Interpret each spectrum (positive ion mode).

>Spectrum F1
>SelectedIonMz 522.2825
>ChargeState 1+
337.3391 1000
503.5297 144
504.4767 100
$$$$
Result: Ion formula probably C24H45NO9P+. This scan alone may not settle the call. Much of the strong signal is not assigned to this ion. tR 84.1 min. Energy setting: 35.

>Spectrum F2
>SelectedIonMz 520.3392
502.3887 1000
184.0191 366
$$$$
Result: Ion formula probably C26H51NO7P+. This scan alone may not settle the call. Much of the strong signal is not assigned to this ion. tR 84.2 min. Energy setting: 35.

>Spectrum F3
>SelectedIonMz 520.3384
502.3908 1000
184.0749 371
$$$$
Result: Ion formula probably C26H51NO7P+. Much of the strong signal is not assigned to this ion. tR 84.8 min. Energy setting: 35.

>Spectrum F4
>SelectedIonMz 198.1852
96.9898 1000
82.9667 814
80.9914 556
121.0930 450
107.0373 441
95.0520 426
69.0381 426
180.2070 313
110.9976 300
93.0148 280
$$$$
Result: Ion formula probably C12H24NO+. Much of the strong signal is not assigned to this ion. tR 85.4 min. Energy setting: 35.

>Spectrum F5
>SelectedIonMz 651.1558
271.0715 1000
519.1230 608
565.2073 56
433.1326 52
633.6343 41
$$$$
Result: Ranked ion formulas (unconfirmed): C21H37N2O17P2+, score 0.45. tR 85.4 min. Energy setting: 35.

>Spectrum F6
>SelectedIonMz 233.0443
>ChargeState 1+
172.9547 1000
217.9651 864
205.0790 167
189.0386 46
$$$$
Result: Reads as inorganic or metal-containing ion. (p = 0.65). tR 85.8 min. Energy setting: 35.

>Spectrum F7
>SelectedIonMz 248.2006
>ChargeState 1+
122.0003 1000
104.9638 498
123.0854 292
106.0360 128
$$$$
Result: Ion formula probably C16H26NO+. Much of the strong signal is not assigned to this ion. tR 85.9 min. Energy setting: 35.

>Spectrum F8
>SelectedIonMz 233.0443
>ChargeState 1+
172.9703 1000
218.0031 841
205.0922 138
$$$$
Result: Reads as inorganic or metal-containing ion. This scan alone may not settle the call. (p = 0.78). tR 86.2 min. Energy setting: 35.

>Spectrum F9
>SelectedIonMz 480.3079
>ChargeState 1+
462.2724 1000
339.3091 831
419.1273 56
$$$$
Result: Ion formula probably C23H47NO7P+. This scan alone may not settle the call. (p = 0.73). tR 86.3 min. Energy setting: 35.

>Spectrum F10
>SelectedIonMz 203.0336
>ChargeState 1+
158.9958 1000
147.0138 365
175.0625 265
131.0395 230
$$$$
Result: Reads as inorganic or metal-containing ion. This scan alone may not settle the call. (p = 0.78). tR 86.7 min. Energy setting: 35.

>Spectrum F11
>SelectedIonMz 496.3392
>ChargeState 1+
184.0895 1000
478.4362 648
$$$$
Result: Ion formula probably C24H51NO7P+. (p = 0.89). tR 86.7 min. Energy setting: 35.

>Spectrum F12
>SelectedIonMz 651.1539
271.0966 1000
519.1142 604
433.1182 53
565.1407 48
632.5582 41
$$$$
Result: Precursor loses C5H8O4 to 519.1142. Ranked ion formulas (unconfirmed): C29H31O17+, score 0.82; C27H32NaO17+, score 0.12. If right, neutral C29H30O17, [M+H]+. Under C29H31O17+: fragments: 519.1142 C24H23O13+, 271.0966 C16H15O4+. tR 87.1 min. Energy setting: 35.

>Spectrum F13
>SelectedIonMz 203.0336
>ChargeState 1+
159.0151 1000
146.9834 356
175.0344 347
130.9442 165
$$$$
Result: Ion formula C11H7O4+; adduct and structure open. This scan alone may not settle the call. Much of the strong signal is not assigned to this ion. tR 87.1 min. Energy setting: 35.

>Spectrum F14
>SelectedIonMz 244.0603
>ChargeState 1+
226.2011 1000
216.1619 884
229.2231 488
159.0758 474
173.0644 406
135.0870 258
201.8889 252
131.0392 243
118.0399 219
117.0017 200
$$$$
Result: Not annotated. tR 87.2 min. Energy setting: 35.

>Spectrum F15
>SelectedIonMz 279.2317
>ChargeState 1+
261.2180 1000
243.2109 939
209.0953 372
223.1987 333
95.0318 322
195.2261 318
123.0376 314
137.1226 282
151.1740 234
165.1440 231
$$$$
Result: Ion formula probably C18H31O2+. Much of the strong signal is not assigned to this ion. tR 87.9 min. Energy setting: 35.

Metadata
Listed for the study as a whole: Petroselinum crispum, blank sample
MS platform: LTQ-FT (Thermo Fisher Scientific)
Sample metadata: tissue: shoot; organism: Petroselinum crispum; cultivar: Paramount
Study: LC-MS analysis of parsley
